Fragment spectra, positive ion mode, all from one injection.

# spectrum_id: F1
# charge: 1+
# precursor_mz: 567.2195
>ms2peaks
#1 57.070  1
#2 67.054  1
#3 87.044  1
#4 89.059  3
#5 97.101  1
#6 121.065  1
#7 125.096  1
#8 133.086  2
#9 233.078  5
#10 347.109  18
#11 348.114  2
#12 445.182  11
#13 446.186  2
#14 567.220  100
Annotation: C29H36NaO10+; most likely C29H36O10 as [M+Na]+. No structure assigned. Observed at 7.0 min.
Peak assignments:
  57.070 C4H9+
  67.054 C5H7+
  87.044 C4H7O2+
  89.059 C4H9O2+
  97.101 C7H13+
  121.065 C8H9O+
  125.096 C8H13O+
  133.086 C6H13O3+
  233.078 C11H14NaO4+
  347.109 C16H20NaO7+
  445.182 C22H30NaO8+
  567.220 C29H36NaO10+ precursor
Ranked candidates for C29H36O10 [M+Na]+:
  10-Deacetylbaccatin III, CC(=O)OC12COC1CC(O)C1(C)C(=O)C(O)C3=C(C)C(O)CC(O)(C(OC(=O)c4ccccc4)C21)C3(C)C, p=46%
  C=C(C)C12OC3(C)OC1C1C(O)C(C)(O)C(O)C4(O)C(O)C(C)=CC4C1(O3)C(C)C2OC(=O)c1ccccc1, p=7%
  not listed, p=47%

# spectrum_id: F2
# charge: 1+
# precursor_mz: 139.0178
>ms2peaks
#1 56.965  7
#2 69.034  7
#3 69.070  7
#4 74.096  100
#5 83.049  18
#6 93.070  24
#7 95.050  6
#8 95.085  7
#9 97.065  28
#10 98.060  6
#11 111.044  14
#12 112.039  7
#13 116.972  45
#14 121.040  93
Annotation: No confident match or formula. Observed at 7.0 min.

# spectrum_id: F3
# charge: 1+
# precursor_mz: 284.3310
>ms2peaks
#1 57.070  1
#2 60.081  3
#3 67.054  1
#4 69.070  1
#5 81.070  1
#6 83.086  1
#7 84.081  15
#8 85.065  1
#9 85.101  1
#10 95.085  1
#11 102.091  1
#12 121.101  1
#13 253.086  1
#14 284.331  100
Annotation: Composition C19H42N+; not identified further. Observed at 7.0 min.

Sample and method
Source given for the study: built environment
Acquired on: Q Exactive
Extract: 50% ethanol
Method: C18 positive ESI Q Exactive Plus
Material: metal surface swab
Setting: research building
Surface location: freezer_room_doorhandle
Title: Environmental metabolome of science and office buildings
Tags: built environment
